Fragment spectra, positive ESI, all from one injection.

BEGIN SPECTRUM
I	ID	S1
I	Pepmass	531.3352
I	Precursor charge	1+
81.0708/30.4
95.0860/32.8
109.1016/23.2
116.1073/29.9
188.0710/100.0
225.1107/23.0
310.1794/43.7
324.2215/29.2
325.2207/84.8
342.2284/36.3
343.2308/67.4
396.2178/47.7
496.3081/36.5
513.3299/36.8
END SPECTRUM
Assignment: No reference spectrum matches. No formula scored well. Low-mass fragments fit 116.1073 C6H14NO+, 109.1016 C8H13+, 95.0860 C7H11+, 81.0708 C6H9+. It comes off at 7.6 min.

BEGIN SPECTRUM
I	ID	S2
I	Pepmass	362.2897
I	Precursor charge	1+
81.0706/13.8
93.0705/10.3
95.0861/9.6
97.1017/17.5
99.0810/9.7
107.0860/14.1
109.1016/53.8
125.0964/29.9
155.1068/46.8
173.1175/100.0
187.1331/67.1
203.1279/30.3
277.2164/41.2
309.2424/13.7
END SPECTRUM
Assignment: Likely formula C19H36O5 ([M+NH4]+, ion C19H40NO5+). (p = 0.96). It comes off at 7.6 min.
Annotated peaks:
- 309.2424 C19H33O3+
- 277.2164 C18H29O2+
- 203.1279 C10H19O4+
- 187.1331 C10H19O3+
- 173.1175 C9H17O3+
- 155.1068 C9H15O2+
- 125.0964 C8H13O+
- 109.1016 C8H13+
- 107.0860 C8H11+
- 99.0810 C6H11O+
- 97.1017 C7H13+
- 95.0861 C7H11+
- 93.0705 C7H9+
- 81.0706 C6H9+

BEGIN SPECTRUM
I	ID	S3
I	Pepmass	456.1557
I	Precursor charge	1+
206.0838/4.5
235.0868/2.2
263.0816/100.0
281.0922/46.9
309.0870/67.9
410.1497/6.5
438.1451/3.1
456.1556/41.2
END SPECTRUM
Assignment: Likely formula C26H21N3O5 ([M+H]+, ion C26H22N3O5+). (p = 0.90). It comes off at 7.7 min.
Chance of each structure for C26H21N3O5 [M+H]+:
- 0.21 O=C(NC(Cc1ccccc1)C(=O)O)c1cc2c([nH]c3ccccc32)c(-c2ccc(CO)o2)n1 (in silico)
- 0.79 none of these
Annotated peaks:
- 456.1556 C26H22N3O5+ (precursor)
- 410.1497 C25H20N3O3+
- 309.0870 C17H13N2O4+
- 281.0922 C16H13N2O3+
- 263.0816 C16H11N2O2+

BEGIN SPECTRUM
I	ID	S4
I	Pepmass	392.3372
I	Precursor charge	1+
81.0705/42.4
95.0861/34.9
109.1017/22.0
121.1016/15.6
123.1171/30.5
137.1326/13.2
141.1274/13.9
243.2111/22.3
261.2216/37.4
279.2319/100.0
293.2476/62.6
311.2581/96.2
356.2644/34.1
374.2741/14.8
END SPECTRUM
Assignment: Likely formula C21H42O5 ([M+NH4]+, ion C21H46NO5+). Class: Fatty Acyls. A better scan would help confirm this. (p = 0.88). It comes off at 7.7 min.
Chance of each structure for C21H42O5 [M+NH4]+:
- 0.04 10,13,15-trimethoxyoctadecanoic acid, CCCC(CC(CCC(CCCCCCCCC(=O)O)OC)OC)OC
- 0.03 9,12,15-trimethoxyoctadecanoic acid, CCCC(CCC(CCC(CCCCCCCC(=O)O)OC)OC)OC
- 0.03 6,9,12-trimethoxyoctadecanoic acid, CCCCCCC(CCC(CCC(CCCCC(=O)O)OC)OC)OC
- 0.03 9,13,15-trimethoxyoctadecanoic acid, CCCC(CC(CCCC(CCCCCCCC(=O)O)OC)OC)OC
- 0.87 none of these
Annotated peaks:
- 311.2581 C19H35O3+
- 293.2476 C19H33O2+
- 279.2319 C18H31O2+
- 261.2216 C18H29O+
- 141.1274 C9H17O+
- 137.1326 C10H17+
- 123.1171 C9H15+
- 121.1016 C9H13+
- 109.1017 C8H13+
- 95.0861 C7H11+
- 81.0705 C6H9+

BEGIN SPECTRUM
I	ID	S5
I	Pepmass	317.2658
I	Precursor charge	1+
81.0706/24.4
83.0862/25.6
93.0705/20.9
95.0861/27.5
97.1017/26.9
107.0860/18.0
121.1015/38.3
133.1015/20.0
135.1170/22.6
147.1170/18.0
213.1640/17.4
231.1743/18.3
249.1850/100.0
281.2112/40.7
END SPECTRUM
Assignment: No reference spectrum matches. No formula scored well. Low-mass fragments fit 107.0860 C8H11+, 97.1017 C7H13+, 95.0861 C7H11+, 93.0705 C7H9+, 83.0862 C6H11+, 81.0706 C6H9+. It comes off at 7.7 min.

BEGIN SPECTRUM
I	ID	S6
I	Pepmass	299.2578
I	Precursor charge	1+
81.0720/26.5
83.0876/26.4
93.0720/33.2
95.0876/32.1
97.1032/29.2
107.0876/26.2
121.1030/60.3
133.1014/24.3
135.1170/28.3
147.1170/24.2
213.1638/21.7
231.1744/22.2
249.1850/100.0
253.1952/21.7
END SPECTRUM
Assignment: Ion formula C18H35O3+; adduct and structure open. A better scan would help confirm this. Some main peaks are unassigned, so the spectrum may be mixed. It comes off at 7.7 min.

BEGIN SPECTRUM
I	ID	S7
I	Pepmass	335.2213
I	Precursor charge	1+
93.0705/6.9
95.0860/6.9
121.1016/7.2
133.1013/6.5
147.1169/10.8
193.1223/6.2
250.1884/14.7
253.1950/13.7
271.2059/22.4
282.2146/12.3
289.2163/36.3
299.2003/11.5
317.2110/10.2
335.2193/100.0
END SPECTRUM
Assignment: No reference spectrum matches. No formula scored well. Precursor loses H2O to 317.2110, 2 H2O to 299.2003, CH2O2 to 289.2163, CH2O2 + H2O to 271.2059. Low-mass fragments fit 147.1169 C11H15+, 133.1013 C10H13+, 121.1016 C9H13+, 95.0860 C7H11+, 93.0705 C7H9+. It comes off at 7.7 min.

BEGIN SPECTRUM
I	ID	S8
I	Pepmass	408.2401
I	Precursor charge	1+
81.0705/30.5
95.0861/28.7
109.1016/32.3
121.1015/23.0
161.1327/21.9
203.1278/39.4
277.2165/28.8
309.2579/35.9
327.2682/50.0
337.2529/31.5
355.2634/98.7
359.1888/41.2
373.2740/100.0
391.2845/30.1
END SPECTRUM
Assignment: Likely formula C19H34O6S ([M+NH4]+, ion C19H38NO6S+). A better scan would help confirm this. (p = 0.71). It comes off at 7.7 min.
Annotated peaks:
- 359.1888 C18H31O5S+
- 277.2165 C18H29O2+
- 203.1278 C10H19O4+
- 161.1327 C12H17+
- 121.1015 C9H13+
- 109.1016 C8H13+
- 95.0861 C7H11+
- 81.0705 C6H9+

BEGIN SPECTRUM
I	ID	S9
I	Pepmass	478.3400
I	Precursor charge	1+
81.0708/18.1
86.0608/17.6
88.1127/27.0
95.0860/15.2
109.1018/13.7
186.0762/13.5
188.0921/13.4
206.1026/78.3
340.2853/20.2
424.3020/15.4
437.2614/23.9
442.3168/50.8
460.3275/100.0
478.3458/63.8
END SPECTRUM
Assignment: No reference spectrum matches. Ranked ion formulas (unconfirmed): C24H48NO8+ (95% of fragment height). Assuming C24H48NO8+: assigned ions: 460.3275 C24H46NO7+, 442.3168 C24H44NO6+, 340.2853 C20H38NO3+, 206.1026 C8H16NO5+, 188.0921 C8H14NO4+, 186.0762 C8H12NO4+, 109.1018 C8H13+, 95.0860 C7H11+, 88.1127 C5H14N+, 86.0608 C4H8NO+, 81.0708 C6H9+. It comes off at 7.7 min.

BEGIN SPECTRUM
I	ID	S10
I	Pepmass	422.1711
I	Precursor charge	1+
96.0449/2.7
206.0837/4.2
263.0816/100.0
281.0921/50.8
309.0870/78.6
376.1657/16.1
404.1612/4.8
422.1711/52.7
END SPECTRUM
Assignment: Likely formula C23H23N3O5 ([M+H]+, ion C23H24N3O5+). (p = 0.88). It comes off at 7.7 min.
Chance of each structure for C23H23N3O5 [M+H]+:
- 0.11 CC(C)CC(NC(=O)c1cc2c([nH]c3ccccc32)c(-c2ccc(CO)o2)n1)C(=O)O (in silico)
- 0.08 CCC(C)C(NC(=O)c1cc2c([nH]c3ccccc32)c(-c2ccc(CO)o2)n1)C(=O)O (in silico)
- 0.81 none of these
Annotated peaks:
- 422.1711 C23H24N3O5+ (precursor)
- 404.1612 C23H22N3O4+
- 376.1657 C22H22N3O3+
- 309.0870 C17H13N2O4+
- 281.0921 C16H13N2O3+
- 263.0816 C16H11N2O2+

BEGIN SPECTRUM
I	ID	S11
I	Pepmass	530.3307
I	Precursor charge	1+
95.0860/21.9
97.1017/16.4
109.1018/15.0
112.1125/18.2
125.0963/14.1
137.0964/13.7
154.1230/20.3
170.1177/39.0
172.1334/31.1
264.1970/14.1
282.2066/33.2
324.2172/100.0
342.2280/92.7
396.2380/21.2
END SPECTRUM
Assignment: Ion formula probably C27H48NO9+. (p = 0.69). It comes off at 7.8 min.
Annotated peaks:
- 396.2380 C21H34NO6+
- 342.2280 C18H32NO5+
- 324.2172 C18H30NO4+
- 282.2066 C16H28NO3+
- 264.1970 C16H26NO2+
- 172.1334 C9H18NO2+
- 170.1177 C9H16NO2+
- 154.1230 C9H16NO+
- 137.0964 C9H13O+
- 125.0963 C8H13O+
- 112.1125 C7H14N+
- 109.1018 C8H13+
- 97.1017 C7H13+
- 95.0860 C7H11+

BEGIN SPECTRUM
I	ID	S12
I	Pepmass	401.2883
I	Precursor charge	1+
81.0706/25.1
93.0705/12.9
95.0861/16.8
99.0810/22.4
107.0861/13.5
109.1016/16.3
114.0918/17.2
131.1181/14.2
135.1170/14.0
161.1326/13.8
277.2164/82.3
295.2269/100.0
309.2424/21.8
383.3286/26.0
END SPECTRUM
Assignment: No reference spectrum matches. No formula scored well. Low-mass fragments fit 161.1326 C12H17+, 135.1170 C10H15+, 131.1181 C6H15N2O+, 114.0918 C6H12NO+, 109.1016 C8H13+, 107.0861 C8H11+, 99.0810 C6H11O+, 95.0861 C7H11+, 93.0705 C7H9+, 81.0706 C6H9+. It comes off at 7.8 min.

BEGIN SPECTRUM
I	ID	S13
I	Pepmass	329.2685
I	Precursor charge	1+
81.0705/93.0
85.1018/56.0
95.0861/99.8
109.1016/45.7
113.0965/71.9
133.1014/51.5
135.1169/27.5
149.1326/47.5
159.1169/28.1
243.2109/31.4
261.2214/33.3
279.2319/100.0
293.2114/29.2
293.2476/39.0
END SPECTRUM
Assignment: Tentatively the lipid FA 18:1;O2 methyl ester (C19H36O4, [M+H]+). (p = 0.69). It comes off at 7.8 min.
Annotated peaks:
- 293.2476 C19H33O2+
- 279.2319 C18H31O2+
- 261.2214 C18H29O+
- 243.2109 C18H27+
- 159.1169 C12H15+
- 149.1326 C11H17+
- 135.1169 C10H15+
- 133.1014 C10H13+
- 113.0965 C7H13O+
- 109.1016 C8H13+
- 95.0861 C7H11+
- 85.1018 C6H13+
- 81.0705 C6H9+

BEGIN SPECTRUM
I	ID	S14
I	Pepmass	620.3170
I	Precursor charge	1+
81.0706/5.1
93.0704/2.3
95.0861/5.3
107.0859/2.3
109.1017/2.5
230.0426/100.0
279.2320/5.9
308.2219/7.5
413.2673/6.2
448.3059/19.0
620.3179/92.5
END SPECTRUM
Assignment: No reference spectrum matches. No formula scored well. Low-mass fragments fit 95.0861 C7H11+, 81.0706 C6H9+. It comes off at 7.8 min.

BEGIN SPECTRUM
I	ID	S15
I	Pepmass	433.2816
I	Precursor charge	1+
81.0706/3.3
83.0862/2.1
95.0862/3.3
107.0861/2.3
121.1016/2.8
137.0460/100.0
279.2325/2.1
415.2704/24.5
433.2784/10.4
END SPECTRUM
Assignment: Ion formula probably C23H37N4O4+. (p = 0.66). It comes off at 7.8 min.
Annotated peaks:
- 433.2784 C23H37N4O4+ (precursor)
- 415.2704 C23H35N4O3+
- 137.0460 C5H5N4O+

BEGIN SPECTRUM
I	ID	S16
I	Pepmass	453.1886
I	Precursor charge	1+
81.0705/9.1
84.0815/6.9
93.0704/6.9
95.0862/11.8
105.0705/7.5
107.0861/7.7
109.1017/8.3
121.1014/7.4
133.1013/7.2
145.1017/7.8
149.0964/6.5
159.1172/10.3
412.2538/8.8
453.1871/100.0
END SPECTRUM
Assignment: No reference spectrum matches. Ranked ion formulas (unconfirmed): C21H29N2O9+ (91% of fragment height). Low-mass fragments fit 159.1172 C12H15+, 149.0964 C10H13O+, 145.1017 C11H13+, 133.1013 C10H13+, 121.1014 C9H13+, 109.1017 C8H13+, 107.0861 C8H11+, 105.0705 C8H9+, 95.0862 C7H11+, 93.0704 C7H9+, 84.0815 C5H10N+, 81.0705 C6H9+. Often a marker: 84.0815 (lysine or pipecolate immonium); isomers are possible. It comes off at 7.9 min.

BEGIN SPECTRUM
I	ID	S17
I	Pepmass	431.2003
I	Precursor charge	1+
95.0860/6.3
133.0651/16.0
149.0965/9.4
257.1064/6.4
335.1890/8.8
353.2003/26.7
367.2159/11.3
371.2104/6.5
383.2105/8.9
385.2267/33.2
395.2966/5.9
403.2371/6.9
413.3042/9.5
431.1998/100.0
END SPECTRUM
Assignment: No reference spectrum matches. Ranked ion formulas (unconfirmed): C23H31N2O4S+ (82% of fragment height). Low-mass fragments fit 149.0965 C10H13O+, 95.0860 C7H11+. It comes off at 7.9 min.

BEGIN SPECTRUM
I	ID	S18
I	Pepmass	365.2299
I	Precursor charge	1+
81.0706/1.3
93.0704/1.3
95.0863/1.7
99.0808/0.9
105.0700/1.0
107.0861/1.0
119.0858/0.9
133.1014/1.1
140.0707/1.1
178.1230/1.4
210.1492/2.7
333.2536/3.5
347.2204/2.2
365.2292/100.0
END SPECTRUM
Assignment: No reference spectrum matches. No formula scored well. Precursor loses H2O to 347.2204. Low-mass fragments fit 133.1014 C10H13+, 119.0858 C9H11+, 107.0861 C8H11+, 105.0700 C8H9+, 99.0808 C6H11O+, 95.0863 C7H11+, 93.0704 C7H9+, 81.0706 C6H9+. It comes off at 7.9 min.

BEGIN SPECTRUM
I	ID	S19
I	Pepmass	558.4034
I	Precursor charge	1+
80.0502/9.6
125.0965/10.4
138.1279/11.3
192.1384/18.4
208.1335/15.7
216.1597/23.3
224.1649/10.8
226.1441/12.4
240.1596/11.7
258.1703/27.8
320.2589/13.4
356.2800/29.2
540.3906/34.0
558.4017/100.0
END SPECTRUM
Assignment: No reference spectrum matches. No formula scored well. Low-mass fragments fit 138.1279 C9H16N+, 125.0965 C8H13O+, 80.0502 C5H6N+. It comes off at 7.9 min.

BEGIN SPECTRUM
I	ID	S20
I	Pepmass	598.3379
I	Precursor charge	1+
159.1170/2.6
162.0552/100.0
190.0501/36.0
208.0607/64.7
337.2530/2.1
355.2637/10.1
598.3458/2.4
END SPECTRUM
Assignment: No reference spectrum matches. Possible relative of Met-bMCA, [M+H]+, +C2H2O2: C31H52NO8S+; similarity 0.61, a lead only. Ranked ion formulas (unconfirmed): C34H48NO8+ (100% of fragment height). Assuming C34H48NO8+: peaks explained: 355.2637 C24H35O2+, 208.0607 C10H10NO4+, 190.0501 C10H8NO3+, 162.0552 C9H8NO2+. It comes off at 7.9 min.

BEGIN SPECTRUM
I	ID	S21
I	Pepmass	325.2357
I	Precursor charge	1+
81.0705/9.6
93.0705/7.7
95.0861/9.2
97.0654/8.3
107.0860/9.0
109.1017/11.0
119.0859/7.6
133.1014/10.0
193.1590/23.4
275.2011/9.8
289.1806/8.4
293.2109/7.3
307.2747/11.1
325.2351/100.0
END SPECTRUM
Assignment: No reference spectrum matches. No formula scored well. Precursor loses CH4O to 293.2109. Low-mass fragments fit 133.1014 C10H13+, 119.0859 C9H11+, 109.1017 C8H13+, 107.0860 C8H11+, 97.0654 C6H9O+, 95.0861 C7H11+, 93.0705 C7H9+, 81.0705 C6H9+. It comes off at 7.9 min.

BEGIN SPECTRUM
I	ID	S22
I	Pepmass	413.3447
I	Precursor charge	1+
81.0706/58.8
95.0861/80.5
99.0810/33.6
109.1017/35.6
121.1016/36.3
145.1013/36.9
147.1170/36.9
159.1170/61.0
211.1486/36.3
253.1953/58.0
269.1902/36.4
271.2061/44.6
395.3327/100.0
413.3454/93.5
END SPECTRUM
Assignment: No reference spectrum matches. No formula scored well. Low-mass fragments fit 159.1170 C12H15+, 147.1170 C11H15+, 145.1013 C11H13+, 121.1016 C9H13+, 109.1017 C8H13+, 99.0810 C6H11O+, 95.0861 C7H11+, 81.0706 C6H9+. It comes off at 7.9 min.

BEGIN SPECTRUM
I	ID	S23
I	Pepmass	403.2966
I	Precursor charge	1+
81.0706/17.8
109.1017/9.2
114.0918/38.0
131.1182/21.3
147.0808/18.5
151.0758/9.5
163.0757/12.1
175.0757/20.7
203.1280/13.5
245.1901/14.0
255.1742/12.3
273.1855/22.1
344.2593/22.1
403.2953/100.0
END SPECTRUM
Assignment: Ion formula probably C24H39N2O3+. Another ion of the same compound would help confirm this. (p = 0.82). It comes off at 7.9 min.
Annotated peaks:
- 403.2953 C24H39N2O3+ (precursor)
- 344.2593 C22H34NO2+
- 273.1855 C18H25O2+
- 255.1742 C18H23O+
- 245.1901 C17H25O+
- 175.0757 C11H11O2+
- 163.0757 C10H11O2+
- 151.0758 C9H11O2+
- 147.0808 C10H11O+
- 131.1182 C6H15N2O+
- 114.0918 C6H12NO+
- 109.1017 C8H13+
- 81.0706 C6H9+

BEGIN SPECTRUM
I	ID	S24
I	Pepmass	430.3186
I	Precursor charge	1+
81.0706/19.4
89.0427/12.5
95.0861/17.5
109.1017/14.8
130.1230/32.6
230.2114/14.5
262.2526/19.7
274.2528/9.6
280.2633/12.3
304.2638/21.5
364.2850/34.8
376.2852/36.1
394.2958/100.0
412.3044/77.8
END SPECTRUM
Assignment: Ion formula probably C23H44NO6+. (p = 0.54). It comes off at 8.0 min.
Annotated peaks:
- 394.2958 C23H40NO4+
- 376.2852 C23H38NO3+
- 364.2850 C22H38NO3+
- 304.2638 C20H34NO+
- 280.2633 C18H34NO+
- 262.2526 C18H32N+
- 230.2114 C13H28NO2+
- 130.1230 C7H16NO+
- 109.1017 C8H13+
- 95.0861 C7H11+
- 81.0706 C6H9+

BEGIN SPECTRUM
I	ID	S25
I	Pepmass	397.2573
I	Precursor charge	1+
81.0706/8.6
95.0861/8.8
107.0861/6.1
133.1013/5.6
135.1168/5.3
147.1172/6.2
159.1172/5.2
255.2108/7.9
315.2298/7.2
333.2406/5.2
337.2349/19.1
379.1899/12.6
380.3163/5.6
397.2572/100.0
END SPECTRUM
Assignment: Ion formula probably C20H38NaO6+. Another ion of the same compound would help confirm this. (p = 0.59). It comes off at 8.1 min.
Annotated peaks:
- 397.2572 C20H38NaO6+ (precursor)
- 337.2349 C18H34NaO4+
- 333.2406 C19H34NaO3+
- 255.2108 C19H27+
- 159.1172 C12H15+
- 147.1172 C11H15+
- 135.1168 C10H15+
- 133.1013 C10H13+
- 107.0861 C8H11+
- 95.0861 C7H11+
- 81.0706 C6H9+

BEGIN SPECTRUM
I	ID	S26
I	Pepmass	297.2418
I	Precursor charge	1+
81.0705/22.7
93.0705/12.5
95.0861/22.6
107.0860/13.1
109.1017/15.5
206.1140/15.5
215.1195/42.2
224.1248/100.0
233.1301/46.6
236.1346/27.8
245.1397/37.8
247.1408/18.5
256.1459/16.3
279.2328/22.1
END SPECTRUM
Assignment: Ion formula C18H33O3+; adduct and structure open. A better scan would help confirm this. Some main peaks are unassigned, so the spectrum may be mixed. It comes off at 8.1 min.

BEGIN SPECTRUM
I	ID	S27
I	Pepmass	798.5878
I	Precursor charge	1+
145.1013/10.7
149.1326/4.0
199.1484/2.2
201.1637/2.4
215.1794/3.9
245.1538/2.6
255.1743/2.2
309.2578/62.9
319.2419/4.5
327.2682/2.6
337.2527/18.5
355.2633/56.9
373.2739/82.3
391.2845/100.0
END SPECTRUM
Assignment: Likely 12-Ketolithocholic acid, CC(CCC(=O)O)C1CCC2C3CCC4CC(O)CCC4(C)C3CC(=O)C12C or a close isomer (C24H38O4, [2M+NH4]+). Another ion of the same compound would help confirm this. (p = 0.78). It comes off at 8.1 min.
Annotated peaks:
- 391.2845 C24H39O4+
- 373.2739 C24H37O3+
- 355.2633 C24H35O2+
- 337.2527 C24H33O+
- 319.2419 C24H31+
- 309.2578 C23H33+
- 145.1013 C11H13+

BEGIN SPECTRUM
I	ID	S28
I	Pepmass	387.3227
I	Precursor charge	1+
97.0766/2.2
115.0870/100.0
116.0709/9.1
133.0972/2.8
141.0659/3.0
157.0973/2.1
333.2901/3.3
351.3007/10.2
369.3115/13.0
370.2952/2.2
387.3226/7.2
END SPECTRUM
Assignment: Tentatively 3-hydroxyhexadecanoyl ornithine, CCCCCCCCCCCCCC(O)CC(=O)NC(CCCN)C(=O)O or a related isomer (C21H42N2O4, [M+H]+). Class: Carboxylic acids and derivatives. (p = 0.55). It comes off at 8.1 min.
Chance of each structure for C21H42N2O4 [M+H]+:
- 0.55 3-hydroxyhexadecanoyl ornithine, CCCCCCCCCCCCCC(O)CC(=O)NC(CCCN)C(=O)O
- 0.45 none of these
Annotated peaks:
- 387.3226 C21H43N2O4+ (precursor)
- 369.3115 C21H41N2O3+
- 351.3007 C21H39N2O2+
- 116.0709 C5H10NO2+
- 115.0870 C5H11N2O+

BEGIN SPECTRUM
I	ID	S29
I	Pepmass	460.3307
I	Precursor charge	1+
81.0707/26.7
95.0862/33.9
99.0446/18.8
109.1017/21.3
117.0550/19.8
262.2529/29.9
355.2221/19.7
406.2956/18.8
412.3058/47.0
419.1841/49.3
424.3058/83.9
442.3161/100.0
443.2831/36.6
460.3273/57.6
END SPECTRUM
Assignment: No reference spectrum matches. No formula scored well. Low-mass fragments fit 117.0550 C5H9O3+, 109.1017 C8H13+, 99.0446 C5H7O2+, 95.0862 C7H11+, 81.0707 C6H9+. It comes off at 8.1 min.

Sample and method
Organism: Mus musculus
MS platform: Q Exactive
Preparation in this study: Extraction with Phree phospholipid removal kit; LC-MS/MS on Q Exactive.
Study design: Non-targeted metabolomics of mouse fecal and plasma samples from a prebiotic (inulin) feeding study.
Material: feces
Treatment: inulin prebiotic
Extract: Phree phospholipid removal kit
Project: Plasma and Fecal Samples
